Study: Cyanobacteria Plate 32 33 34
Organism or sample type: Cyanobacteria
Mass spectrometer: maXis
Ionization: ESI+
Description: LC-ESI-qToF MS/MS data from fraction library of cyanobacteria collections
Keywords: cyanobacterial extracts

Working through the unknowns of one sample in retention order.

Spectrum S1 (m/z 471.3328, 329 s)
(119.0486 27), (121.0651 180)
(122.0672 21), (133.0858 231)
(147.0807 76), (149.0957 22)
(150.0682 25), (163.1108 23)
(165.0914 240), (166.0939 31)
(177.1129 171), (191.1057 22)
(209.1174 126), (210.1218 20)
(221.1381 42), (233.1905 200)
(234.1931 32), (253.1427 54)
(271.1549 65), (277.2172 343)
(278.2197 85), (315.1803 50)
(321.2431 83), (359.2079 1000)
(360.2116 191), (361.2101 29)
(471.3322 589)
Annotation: Tentatively CC(C)(C)CC(C)(C)c1ccc(OCCOCCOCCOCCOCCOCCO)cc1 (C26H46O7, [M+H]+). Class: Benzene and substituted derivatives. Confidence 0.60.
Chance of each structure for C26H46O7 [M+H]+: 60% CC(C)(C)CC(C)(C)c1ccc(OCCOCCOCCOCCOCCOCCO)cc1 | 40% none of these

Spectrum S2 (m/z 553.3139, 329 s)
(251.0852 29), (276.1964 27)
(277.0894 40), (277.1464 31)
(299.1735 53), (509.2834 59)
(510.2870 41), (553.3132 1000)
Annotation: Composition C28H50KO8+; not identified further. This ion alone may not settle the call.

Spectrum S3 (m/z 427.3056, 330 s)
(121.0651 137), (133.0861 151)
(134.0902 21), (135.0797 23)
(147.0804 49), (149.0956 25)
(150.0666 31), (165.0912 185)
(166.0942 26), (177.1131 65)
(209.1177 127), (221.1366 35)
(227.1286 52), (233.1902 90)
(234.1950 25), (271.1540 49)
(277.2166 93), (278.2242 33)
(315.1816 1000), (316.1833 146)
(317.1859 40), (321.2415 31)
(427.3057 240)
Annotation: Likely CC(C)(C)CC(C)(C)c1ccc(OCCOCCOCCOCCOCCO)cc1 (C24H42O6, [M+H]+). Class: Benzene and substituted derivatives. Confidence 0.73.
Chance of each structure for C24H42O6 [M+H]+: 73% CC(C)(C)CC(C)(C)c1ccc(OCCOCCOCCOCCOCCO)cc1 | 27% none of these

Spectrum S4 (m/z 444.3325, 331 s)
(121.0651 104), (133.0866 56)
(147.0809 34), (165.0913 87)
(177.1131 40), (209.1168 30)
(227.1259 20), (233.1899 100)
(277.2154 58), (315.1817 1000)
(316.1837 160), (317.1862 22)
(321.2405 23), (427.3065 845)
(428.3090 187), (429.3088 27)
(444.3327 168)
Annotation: Neutral losses: NH3 to 427.3065. Likely CC(C)(C)CC(C)(C)c1ccc(OCCOCCOCCOCCOCCO)cc1 (C24H42O6, [M+NH4]+). Class: Benzene and substituted derivatives. Confidence 0.75.
Chance of each structure for C24H42O6 [M+NH4]+: 75% CC(C)(C)CC(C)(C)c1ccc(OCCOCCOCCOCCOCCO)cc1 | 5% CCCCCC(C)(C)c1ccc(OCCOCCOCCOCCOCCO)cc1 | 20% none of these

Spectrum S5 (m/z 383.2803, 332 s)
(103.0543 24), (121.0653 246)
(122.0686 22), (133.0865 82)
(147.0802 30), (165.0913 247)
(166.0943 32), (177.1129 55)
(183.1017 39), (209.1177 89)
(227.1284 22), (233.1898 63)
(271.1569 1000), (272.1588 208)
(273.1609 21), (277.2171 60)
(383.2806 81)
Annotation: Composition C22H39O5+; not identified further. Much of the strong signal is not assigned to this ion.

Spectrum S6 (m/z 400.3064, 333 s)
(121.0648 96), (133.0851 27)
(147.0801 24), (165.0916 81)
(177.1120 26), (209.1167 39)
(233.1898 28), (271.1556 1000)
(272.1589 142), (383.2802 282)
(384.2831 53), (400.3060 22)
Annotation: Neutral losses: NH3 to 383.2802. Tentatively Triton X-45(n=4), CC(C)(C)CC(C)(C)c1ccc(OCCOCCOCCOCCO)cc1 (C22H38O5, [M+NH4]+). Class: Benzene and substituted derivatives. Confidence 0.68.
Chance of each structure for C22H38O5 [M+NH4]+: 68% Triton X-45(n=4), CC(C)(C)CC(C)(C)c1ccc(OCCOCCOCCOCCO)cc1 | 3% CCCCCC(C)(C)c1ccc(OCCOCCOCCOCCO)cc1 | 29% none of these

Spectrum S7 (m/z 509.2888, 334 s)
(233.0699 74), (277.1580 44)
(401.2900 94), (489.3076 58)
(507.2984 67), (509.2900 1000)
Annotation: Composition C26H46KO7+; not identified further. This ion alone may not settle the call.

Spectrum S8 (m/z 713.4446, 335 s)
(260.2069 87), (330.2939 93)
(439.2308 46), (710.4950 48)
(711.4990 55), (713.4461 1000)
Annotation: Best ion formula, uncertain: C36H66NaO12+. This ion alone may not settle the call.

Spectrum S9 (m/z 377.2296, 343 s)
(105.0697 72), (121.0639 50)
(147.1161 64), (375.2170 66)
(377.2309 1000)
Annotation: Best ion formula, uncertain: C20H34NaO5+. Confidence 0.71.
Chance of each structure for C20H34O5 [M+Na]+: 37% CC1(C(O)CO)C=C2C(O)CC3C(C)(CO)CC(O)CC3(C)C2CC1 | 63% none of these

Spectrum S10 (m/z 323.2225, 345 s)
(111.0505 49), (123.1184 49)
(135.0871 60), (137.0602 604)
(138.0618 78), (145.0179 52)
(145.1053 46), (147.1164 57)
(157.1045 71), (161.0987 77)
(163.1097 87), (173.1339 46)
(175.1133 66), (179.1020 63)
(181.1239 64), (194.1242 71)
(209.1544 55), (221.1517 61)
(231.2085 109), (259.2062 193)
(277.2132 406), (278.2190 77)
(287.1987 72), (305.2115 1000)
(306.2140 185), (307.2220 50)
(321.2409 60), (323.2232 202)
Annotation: Neutral losses: H2O to 305.2115, CH2O2 + H2O to 259.2062. Small ions: 147.1164 C11H15+. No formula scored well. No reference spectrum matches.

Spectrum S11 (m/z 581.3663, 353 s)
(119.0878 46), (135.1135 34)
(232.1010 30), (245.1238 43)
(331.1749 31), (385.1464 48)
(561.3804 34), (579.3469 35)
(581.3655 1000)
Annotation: Best ion formula, uncertain: C30H54NaO9+. This ion alone may not settle the call.

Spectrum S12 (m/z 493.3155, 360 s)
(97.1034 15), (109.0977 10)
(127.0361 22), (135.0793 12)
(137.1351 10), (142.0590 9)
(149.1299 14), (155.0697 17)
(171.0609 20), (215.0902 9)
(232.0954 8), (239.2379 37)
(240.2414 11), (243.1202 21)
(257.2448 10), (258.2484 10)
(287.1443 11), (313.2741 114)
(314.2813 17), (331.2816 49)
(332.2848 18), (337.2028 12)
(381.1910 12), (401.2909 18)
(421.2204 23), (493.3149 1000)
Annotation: Best ion formula, uncertain: C26H46NaO7+. This spectrum alone may not be enough to confirm it. Confidence 0.63.

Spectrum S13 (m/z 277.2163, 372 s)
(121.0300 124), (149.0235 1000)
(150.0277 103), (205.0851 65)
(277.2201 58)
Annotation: Composition C18H29O2+; not identified further. This scan alone may not settle the call. Much of the strong signal is not assigned to this ion.

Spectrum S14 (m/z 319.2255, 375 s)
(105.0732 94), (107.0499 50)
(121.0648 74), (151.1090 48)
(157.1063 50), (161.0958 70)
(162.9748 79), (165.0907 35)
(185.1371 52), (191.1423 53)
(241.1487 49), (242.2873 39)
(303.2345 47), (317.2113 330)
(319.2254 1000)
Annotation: Composition C18H32NaO3+; not identified further. This scan alone may not settle the call.

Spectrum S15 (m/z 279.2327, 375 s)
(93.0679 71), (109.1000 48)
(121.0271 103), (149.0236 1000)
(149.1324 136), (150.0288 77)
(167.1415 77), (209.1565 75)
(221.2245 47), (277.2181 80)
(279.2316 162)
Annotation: Composition C18H31O2+; not identified further. This scan alone may not settle the call. Much of the strong signal is not assigned to this ion.

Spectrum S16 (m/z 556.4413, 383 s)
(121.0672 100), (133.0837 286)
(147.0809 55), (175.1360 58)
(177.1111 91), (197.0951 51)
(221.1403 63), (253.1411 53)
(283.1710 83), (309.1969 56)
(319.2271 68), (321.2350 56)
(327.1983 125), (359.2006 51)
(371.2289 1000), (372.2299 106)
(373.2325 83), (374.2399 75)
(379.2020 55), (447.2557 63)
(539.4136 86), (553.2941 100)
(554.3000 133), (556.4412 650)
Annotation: Best ion formula, uncertain: C28H62NO9+. This ion alone may not settle the call. Confidence 0.76.

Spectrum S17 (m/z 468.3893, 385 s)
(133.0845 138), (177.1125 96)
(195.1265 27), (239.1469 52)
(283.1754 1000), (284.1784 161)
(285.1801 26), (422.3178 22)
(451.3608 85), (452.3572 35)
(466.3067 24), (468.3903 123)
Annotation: C24H54NO7+; most likely C24H50O7 as [M+NH4]+. No structure assigned. Class: Organooxygen compounds. This scan alone may not settle the call. Confidence 0.90.
Chance of each structure for C24H50O7 [M+NH4]+: 28% Hexaethylene glycol monododecyl ether, CCCCCCCCCCCCOCCOCCOCCOCCOCCOCCO | 6% CCCCCCCCCCC(C)OCCOCCOCCOCCOCCOCCO (in silico) | 66% none of these

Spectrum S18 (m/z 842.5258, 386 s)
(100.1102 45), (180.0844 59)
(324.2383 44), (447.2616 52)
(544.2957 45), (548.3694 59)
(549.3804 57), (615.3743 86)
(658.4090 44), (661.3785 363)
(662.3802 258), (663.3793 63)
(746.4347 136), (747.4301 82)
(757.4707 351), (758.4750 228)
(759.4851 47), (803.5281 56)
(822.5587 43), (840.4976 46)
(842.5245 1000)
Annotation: C43H73N5NaO10+; most likely C43H73N5O10 as [M+Na]+. No structure assigned. Class: Peptidomimetics. Confidence 0.86.
Chance of each structure for C43H73N5O10 [M+Na]+: 43% CCC=C(C)C1OC(=O)C(C)N(C)C(=O)C(C(C)C)NC(=O)CN(C)C(=O)C(CC(C)C)N(C)C(=O)C(C(C)C)NC(=O)C(C(C)C)OC(=O)C(C)=CCC(O)C1C | 24% Aurilide C, CCC=C(C)C1OC(=O)C(C)N(C)C(=O)C(C(C)C)N=C(O)CN(C)C(=O)C(C(C)CC)N(C)C(=O)C(C(C)C)N=C(O)C(C(C)C)OC(=O)C(C)=CCC(O)C1C | 33% none of these

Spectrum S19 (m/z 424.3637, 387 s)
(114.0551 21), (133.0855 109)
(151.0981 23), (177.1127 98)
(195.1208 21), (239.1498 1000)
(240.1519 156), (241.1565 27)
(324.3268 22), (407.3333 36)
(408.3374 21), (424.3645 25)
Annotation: [M+NH4]+ of C22H46O6; probably Laureth-5, CCCCCCCCCCCCOCCOCCOCCOCCOCCO or a near isomer. Class: Organooxygen compounds. Confidence 0.75.
Chance of each structure for C22H46O6 [M+NH4]+: 42% Laureth-5, CCCCCCCCCCCCOCCOCCOCCOCCOCCO | 19% CCCCCCCCCCC(C)OCCOCCOCCOCCOCCO | 39% none of these
